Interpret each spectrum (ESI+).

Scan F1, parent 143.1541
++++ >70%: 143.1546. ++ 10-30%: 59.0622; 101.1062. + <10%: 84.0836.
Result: Tentative composition C8H19N2+. This ion alone may not settle the call. Retention 8 s.

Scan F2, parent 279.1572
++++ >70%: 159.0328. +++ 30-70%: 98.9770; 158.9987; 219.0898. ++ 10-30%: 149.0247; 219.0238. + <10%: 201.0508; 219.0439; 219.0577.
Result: Probably not a sample metabolite as such: calcium adduct ion, CaC10H27N2O4+. Retention 9 s.

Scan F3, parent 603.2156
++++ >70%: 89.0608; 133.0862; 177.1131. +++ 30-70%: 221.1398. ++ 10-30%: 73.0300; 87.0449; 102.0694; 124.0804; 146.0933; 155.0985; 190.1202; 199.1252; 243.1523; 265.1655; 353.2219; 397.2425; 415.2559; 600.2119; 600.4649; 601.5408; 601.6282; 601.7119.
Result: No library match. Formula: undetermined. Low-mass fragments fit 133.0862 C6H13O3+, 87.0449 C4H7O2+. Often a marker: 133.0862 (polyethylene glycol unit); isomers are possible. Retention 15 s.

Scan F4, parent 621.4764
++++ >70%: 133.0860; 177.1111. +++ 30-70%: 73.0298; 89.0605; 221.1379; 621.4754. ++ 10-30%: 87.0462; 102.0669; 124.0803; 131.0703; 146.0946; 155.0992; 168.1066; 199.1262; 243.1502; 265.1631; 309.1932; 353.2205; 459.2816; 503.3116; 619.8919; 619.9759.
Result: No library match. Formula: undetermined. Low-mass fragments fit 89.0605 C4H9O2+. Often a marker: 89.0605 (polyethylene glycol unit); isomers are possible. Retention 16 s.

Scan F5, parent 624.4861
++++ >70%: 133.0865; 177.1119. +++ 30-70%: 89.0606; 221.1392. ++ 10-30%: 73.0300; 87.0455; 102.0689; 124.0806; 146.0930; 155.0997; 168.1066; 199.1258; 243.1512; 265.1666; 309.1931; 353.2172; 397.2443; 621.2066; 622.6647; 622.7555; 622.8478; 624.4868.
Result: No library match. Formula: undetermined. Low-mass fragments fit 133.0865 C6H13O3+, 89.0606 C4H9O2+. Often a marker: 133.0865 (polyethylene glycol unit), 89.0606 (polyethylene glycol unit); isomers are possible. Retention 16 s.

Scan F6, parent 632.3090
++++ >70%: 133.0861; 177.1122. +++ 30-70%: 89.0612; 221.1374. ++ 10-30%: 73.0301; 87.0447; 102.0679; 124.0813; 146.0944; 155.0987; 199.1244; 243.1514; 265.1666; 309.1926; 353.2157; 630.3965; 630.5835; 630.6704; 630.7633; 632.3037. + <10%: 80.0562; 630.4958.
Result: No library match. Formula: undetermined. Low-mass fragments fit 133.0861 C6H13O3+, 87.0447 C4H7O2+. Often a marker: 133.0861 (polyethylene glycol unit); isomers are possible. Retention 16 s.

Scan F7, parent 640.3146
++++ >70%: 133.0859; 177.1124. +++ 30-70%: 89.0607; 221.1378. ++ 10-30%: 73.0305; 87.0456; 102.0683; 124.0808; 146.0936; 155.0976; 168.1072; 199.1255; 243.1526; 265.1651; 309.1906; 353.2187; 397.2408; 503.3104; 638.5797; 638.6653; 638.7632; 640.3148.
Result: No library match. Formula: undetermined. Low-mass fragments fit 89.0607 C4H9O2+. Often a marker: 89.0607 (polyethylene glycol unit); isomers are possible. Retention 16 s.

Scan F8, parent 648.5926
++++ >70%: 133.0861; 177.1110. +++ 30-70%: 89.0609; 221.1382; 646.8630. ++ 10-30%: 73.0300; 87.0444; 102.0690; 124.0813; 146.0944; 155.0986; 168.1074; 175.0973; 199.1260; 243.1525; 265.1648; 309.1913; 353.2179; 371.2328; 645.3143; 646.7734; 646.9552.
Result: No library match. Formula: undetermined. Low-mass fragments fit 133.0861 C6H13O3+, 87.0444 C4H7O2+. Often a marker: 133.0861 (polyethylene glycol unit); isomers are possible. Retention 17 s.

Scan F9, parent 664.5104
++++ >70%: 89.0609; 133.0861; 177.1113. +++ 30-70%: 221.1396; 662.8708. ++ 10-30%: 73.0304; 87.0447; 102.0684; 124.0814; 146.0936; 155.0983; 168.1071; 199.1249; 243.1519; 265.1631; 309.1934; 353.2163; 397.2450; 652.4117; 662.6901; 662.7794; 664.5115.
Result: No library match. Formula: undetermined. Low-mass fragments fit 87.0447 C4H7O2+. Retention 17 s.

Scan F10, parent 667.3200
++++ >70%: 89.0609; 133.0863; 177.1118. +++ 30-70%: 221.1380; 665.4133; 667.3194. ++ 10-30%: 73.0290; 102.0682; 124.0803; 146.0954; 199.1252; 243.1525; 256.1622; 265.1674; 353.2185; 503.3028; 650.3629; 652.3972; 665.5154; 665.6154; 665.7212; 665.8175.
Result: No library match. Formula: undetermined. Low-mass fragments fit 133.0863 C6H13O3+, 73.0290 C3H5O2+. Often a marker: 133.0863 (polyethylene glycol unit); isomers are possible. Retention 17 s.

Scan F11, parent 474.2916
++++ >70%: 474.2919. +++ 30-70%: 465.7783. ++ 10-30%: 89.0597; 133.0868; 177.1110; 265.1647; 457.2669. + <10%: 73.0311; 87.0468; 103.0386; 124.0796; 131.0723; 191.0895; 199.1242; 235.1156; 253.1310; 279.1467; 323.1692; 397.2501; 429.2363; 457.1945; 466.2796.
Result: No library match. Formula: undetermined. Losses from the precursor: NH3 to 457.2669, C2H7N to 429.2363. Low-mass fragments fit 133.0868 C6H13O3+, 103.0386 C4H7O3+, 89.0597 C4H9O2+. Often a marker: 133.0868 (polyethylene glycol unit), 89.0597 (polyethylene glycol unit); isomers are possible. Retention 18 s.

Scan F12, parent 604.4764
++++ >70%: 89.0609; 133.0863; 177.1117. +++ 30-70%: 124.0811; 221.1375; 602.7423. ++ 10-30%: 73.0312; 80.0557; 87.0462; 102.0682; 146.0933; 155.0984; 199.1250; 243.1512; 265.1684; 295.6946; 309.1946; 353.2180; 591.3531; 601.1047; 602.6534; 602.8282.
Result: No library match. Formula: undetermined. Low-mass fragments fit 133.0863 C6H13O3+. Often a marker: 133.0863 (polyethylene glycol unit); isomers are possible. Retention 19 s.

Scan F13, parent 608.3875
++++ >70%: 608.3853 [C26H58NO14+ (precursor)]. +++ 30-70%: 591.3583 [C26H55O14+ (loss of NH3)]. ++ 10-30%: 133.0852 [C6H13O3+ (*CCOCCOCCO)]. + <10%: 89.0608; 177.1119 [C8H17O4+ (*CCOCCOCCOCCO)]; 221.1362; 265.1643 [C12H25O6+ (*CCOCCOCCOCCOCCOCCO)]; 309.1920 [C14H29O7+ (*CCOCCOCCOCCOCCOCCOCCO)]; 353.2209.
Result: [M+NH4]+ of C26H54O14, probably HO-PEG13-OH, OCCOCCOCCOCCOCCOCCOCCOCCOCCOCCOCCOCCOCCO. Retention 19 s.
Ranked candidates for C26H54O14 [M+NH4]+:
- HO-PEG13-OH, OCCOCCOCCOCCOCCOCCOCCOCCOCCOCCOCCOCCOCCO 83%
- something else 17%

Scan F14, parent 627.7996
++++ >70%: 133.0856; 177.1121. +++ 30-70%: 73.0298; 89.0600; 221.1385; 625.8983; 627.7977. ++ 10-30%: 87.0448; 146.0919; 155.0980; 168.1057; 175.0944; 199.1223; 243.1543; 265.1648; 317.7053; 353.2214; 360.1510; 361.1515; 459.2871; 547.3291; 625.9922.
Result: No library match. Formula: undetermined. Low-mass fragments fit 146.0919 C5H12N3O2+, 89.0600 C4H9O2+, 87.0448 C4H7O2+. Often a marker: 89.0600 (polyethylene glycol unit); isomers are possible. Retention 19 s.

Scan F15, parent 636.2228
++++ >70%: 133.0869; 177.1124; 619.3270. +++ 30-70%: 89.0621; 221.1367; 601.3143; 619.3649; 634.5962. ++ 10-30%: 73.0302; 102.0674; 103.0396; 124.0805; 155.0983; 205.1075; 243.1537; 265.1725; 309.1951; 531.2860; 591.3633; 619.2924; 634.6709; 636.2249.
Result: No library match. Formula: undetermined. Low-mass fragments fit 133.0869 C6H13O3+, 103.0396 C4H7O3+. Often a marker: 133.0869 (polyethylene glycol unit); isomers are possible. Retention 19 s.

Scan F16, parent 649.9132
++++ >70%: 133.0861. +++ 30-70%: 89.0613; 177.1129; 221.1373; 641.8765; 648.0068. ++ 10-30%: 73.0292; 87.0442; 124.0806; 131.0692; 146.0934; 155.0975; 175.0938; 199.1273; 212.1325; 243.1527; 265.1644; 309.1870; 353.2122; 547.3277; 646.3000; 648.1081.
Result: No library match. Formula: undetermined. Low-mass fragments fit 87.0442 C4H7O2+, 73.0292 C3H5O2+. Retention 20 s.

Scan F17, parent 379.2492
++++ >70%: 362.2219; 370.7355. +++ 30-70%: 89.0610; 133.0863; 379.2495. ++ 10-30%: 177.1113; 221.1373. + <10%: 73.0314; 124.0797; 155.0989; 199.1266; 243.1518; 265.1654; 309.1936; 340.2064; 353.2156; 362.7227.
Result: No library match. Formula: undetermined. Losses from the precursor: NH3 to 362.2219. Low-mass fragments fit 133.0863 C6H13O3+. Often a marker: 133.0863 (polyethylene glycol unit); isomers are possible. Retention 20 s.

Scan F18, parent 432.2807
++++ >70%: 415.2531 [C18H39O10+ (loss of NH3)]; 432.2825 [C18H42NO10+ (precursor)]. ++ 10-30%: 89.0611; 133.0864 [C6H13O3+ (*CCOCCOCCO)]. + <10%: 177.1125 [C8H17O4+ (*CCOCCOCCOCCO)].
Result: [M+NH4]+ of C18H38O10, probably Nonaethylene glycol, OCCOCCOCCOCCOCCOCCOCCOCCOCCO. Class: Organooxygen compounds. Retention 21 s.
Ranked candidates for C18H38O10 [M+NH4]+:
- Nonaethylene glycol, OCCOCCOCCOCCOCCOCCOCCOCCOCCO 86%
- something else 14%

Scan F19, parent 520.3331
++++ >70%: 520.3322 [C22H50NO12+ (precursor)]. +++ 30-70%: 503.3065 [C22H47O12+ (loss of NH3)]. ++ 10-30%: 133.0860 [C6H13O3+ (*CCOCCOCCO)]. + <10%: 89.0615; 177.1130 [C8H17O4+ (*CCOCCOCCOCCO)]; 422.1910; 459.2841.
Result: [M+NH4]+ of C22H46O12, probably undecaethylene glycol, OCCOCCOCCOCCOCCOCCOCCOCCOCCOCCOCCO. Retention 22 s.
Ranked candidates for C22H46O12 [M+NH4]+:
- undecaethylene glycol, OCCOCCOCCOCCOCCOCCOCCOCCOCCOCCOCCO 83%
- something else 17%

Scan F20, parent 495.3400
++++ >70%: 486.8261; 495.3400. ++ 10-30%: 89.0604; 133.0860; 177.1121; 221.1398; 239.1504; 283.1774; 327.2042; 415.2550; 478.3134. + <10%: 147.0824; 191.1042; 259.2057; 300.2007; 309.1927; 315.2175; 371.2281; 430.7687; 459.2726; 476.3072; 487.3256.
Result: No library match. Formula: undetermined. Losses from the precursor: NH3 to 478.3134. Low-mass fragments fit 89.0604 C4H9O2+. Often a marker: 89.0604 (polyethylene glycol unit); isomers are possible. Retention 26 s.

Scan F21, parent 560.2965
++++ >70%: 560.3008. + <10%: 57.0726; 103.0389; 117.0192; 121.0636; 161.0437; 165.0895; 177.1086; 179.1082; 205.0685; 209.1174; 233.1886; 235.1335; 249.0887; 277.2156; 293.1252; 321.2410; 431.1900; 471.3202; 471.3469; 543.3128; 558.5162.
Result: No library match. Formula: undetermined. Low-mass fragments fit 117.0192 C4H5O4+, 103.0389 C4H7O3+. Retention 27 s.

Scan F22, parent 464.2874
++++ >70%: 464.2837 [C22H42NO9+ (precursor)]. +++ 30-70%: 447.2595 [C22H39O9+ (loss of NH3)]. ++ 10-30%: 121.0652 [C8H9O+ (*CCOc1ccccc1)]. + <10%: 89.0611; 133.0868 [C6H13O3+ (*CCOCCOCCO)]; 165.0914 [C10H13O2+ (*CCOCCOc1ccccc1)]; 177.1129 [C8H17O4+ (*CCOCCOCCOCCO)]; 209.1175 [C12H17O3+ (*CCOCCOCCOc1ccccc1)].
Result: [M+NH4]+ of C22H38O9, probably OCCOCCOCCOCCOCCOCCOCCOCCOc1ccccc1. Retention 28 s.
Ranked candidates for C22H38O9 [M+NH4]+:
- OCCOCCOCCOCCOCCOCCOCCOCCOc1ccccc1 73%
- something else 27%

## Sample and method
Source: Rattus norvegicus
Sample: treatment: 10 minutes exercise; strain: low capacity runner (LCR); material: isolated skeletal muscle mitochondria (gastrocnemius); method: positive mode
Data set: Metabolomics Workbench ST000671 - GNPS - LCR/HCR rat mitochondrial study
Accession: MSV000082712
